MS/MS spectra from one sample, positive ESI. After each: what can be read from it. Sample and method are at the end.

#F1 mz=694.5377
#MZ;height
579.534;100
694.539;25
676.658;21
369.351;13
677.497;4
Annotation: Tentative composition C37H77NO8P+. A better scan would help confirm this. Retention 8.6 min.

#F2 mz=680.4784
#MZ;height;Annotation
663.454;100;C42H64O4P+ (loss of NH3)
607.390;30;C38H56O4P+ (loss of C4H11N)
551.330;22;C34H48O4P+
495.273;20;
680.480;13;precursor
369.357;5;
Annotation: Likely Tris(2,4-di-tert-butylphenyl)phosphate, CC(C)(C)c1ccc(OP(=O)(Oc2ccc(C(C)(C)C)cc2C(C)(C)C)Oc2ccc(C(C)(C)C)cc2C(C)(C)C)c(C(C)(C)C)c1 or a close isomer (C42H63O4P, [M+NH4]+). Retention 8.7 min.
Ranked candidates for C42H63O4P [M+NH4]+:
0.36 Tris(2,4-di-tert-butylphenyl)phosphate, CC(C)(C)c1ccc(OP(=O)(Oc2ccc(C(C)(C)C)cc2C(C)(C)C)Oc2ccc(C(C)(C)C)cc2C(C)(C)C)c(C(C)(C)C)c1
0.04 tris(3,5-ditert-butylphenyl) phosphate, CC(C)(C)c1cc(OP(=O)(Oc2cc(C(C)(C)C)cc(C(C)(C)C)c2)Oc2cc(C(C)(C)C)cc(C(C)(C)C)c2)cc(C(C)(C)C)c1
0.60 none of these

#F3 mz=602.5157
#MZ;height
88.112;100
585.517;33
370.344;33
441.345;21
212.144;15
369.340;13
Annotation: Small ions: 88.112 C5H14N+. Candidate ion formulas, none certain: C38H68NO4+ (86% of fragment height). Retention 8.6 min.

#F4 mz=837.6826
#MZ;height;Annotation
837.680;100;precursor
778.608;23;C44H86NNaO6P+ (loss of C3H9N)
654.616;10;
Annotation: Probably SM 42:1;O2, C47H95N2O6P, as [M+Na]+. Retention 8.3 min.

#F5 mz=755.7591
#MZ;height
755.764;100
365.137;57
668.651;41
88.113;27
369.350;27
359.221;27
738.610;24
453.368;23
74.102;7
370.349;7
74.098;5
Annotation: Small ions: 88.113 C5H14N+, 74.098 C4H12N+. Retention 8.8 min.

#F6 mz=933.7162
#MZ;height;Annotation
933.715;100;precursor
898.756;18;
616.504;13;
774.633;8;
615.497;6;
604.540;6;
603.537;4;
880.750;3;
916.696;2;
492.378;2;
773.625;2;C46H86NaO7+
846.690;2;
653.482;1;C41H65O6+
491.373;1;
277.217;1;C18H29O2+
618.508;1;
614.483;1;
651.448;1;
Annotation: Ion formula C57H98NaO8+; adduct and structure open. Another ion of the same compound would help confirm this. Retention 8.8 min.

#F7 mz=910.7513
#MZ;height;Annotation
910.740;100;
893.721;56;C57H97O7+ (loss of NH3)
875.710;48;C57H95O6+ (loss of H2O + NH3)
613.483;35;C39H65O5+
575.503;29;C37H67O4+
599.502;22;C39H67O4+
549.486;12;C35H65O4+
619.471;6;
277.216;5;C18H29O2+
595.472;4;C39H63O4+
611.469;3;C39H63O5+
573.485;3;
615.499;3;C39H67O5+
283.206;3;C20H27O+
Annotation: C57H100NO7+; most likely C57H96O7 as [M+NH4]+. No structure assigned. Class: Glycerolipids. Retention 9.0 min.

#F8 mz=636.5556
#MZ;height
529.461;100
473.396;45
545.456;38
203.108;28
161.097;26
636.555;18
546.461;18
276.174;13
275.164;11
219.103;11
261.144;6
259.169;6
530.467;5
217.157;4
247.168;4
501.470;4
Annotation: Tentative composition C39H74NO5+. Some main peaks are unassigned, so the spectrum may be mixed. Retention 9.0 min.

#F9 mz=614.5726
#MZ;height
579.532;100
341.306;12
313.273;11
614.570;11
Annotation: Ion formula C37H76NO5+; adduct and structure open. Retention 8.5 min.

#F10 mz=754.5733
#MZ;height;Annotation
754.579;100;precursor
369.352;81;C27H45+
719.541;54;C43H76O6P+ (loss of H2O + NH3)
351.199;7;
401.325;7;
701.529;7;C43H74O5P+ (loss of 2 H2O + NH3)
737.560;6;
367.338;4;C27H43+
301.214;3;
333.195;3;
161.135;3;
Annotation: Tentatively the lipid PA O-40:5 (C43H77O7P, [M+NH4]+). Retention 8.3 min.

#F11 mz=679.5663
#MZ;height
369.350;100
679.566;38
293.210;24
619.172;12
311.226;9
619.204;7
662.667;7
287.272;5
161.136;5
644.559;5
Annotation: Tentative composition C45H75O4+. A better scan would help confirm this. Retention 8.8 min.

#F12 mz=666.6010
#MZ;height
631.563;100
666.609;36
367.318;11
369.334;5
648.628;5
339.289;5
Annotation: Ion formula C41H80NO5+; adduct and structure open. A better scan would help confirm this. Retention 8.6 min.

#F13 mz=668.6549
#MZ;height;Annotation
668.655;100;precursor
650.645;47;C42H84NO3+ (loss of H2O)
633.583;16;
632.636;6;C42H82NO2+ (loss of 2 H2O)
282.281;4;C18H36NO+
300.291;4;C18H38NO2+
369.340;3;
318.300;3;C18H40NO3+
264.270;2;C18H34N+
Annotation: Tentatively the lipid Cer 42:0;O3 (C42H85NO4, [M+H]+). Retention 8.6 min.

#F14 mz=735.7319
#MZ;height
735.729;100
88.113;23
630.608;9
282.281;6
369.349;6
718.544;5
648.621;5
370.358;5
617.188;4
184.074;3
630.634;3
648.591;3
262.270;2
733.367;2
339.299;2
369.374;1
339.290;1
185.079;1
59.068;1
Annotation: Small ions: 88.113 C5H14N+. Candidate ion formulas, none certain: C47H95N2O3+ (50% of fragment height). Retention 8.6 min.

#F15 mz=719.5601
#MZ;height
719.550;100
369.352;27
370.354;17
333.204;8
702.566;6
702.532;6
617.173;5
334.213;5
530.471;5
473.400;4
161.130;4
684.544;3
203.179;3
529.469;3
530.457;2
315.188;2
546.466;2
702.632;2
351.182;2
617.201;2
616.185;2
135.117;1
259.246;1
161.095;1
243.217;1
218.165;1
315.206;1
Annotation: Tentative composition C47H75O5+. Retention 8.5 min.

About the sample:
Organism or sample type: Rattus norvegicus
Time: 52 weeks of diet
Feeding state: Fed
Treatment: caloric restriction 40%
Genotype: low capacity runner
Method: reversed phase LC-QTOF
Material: plasma
Data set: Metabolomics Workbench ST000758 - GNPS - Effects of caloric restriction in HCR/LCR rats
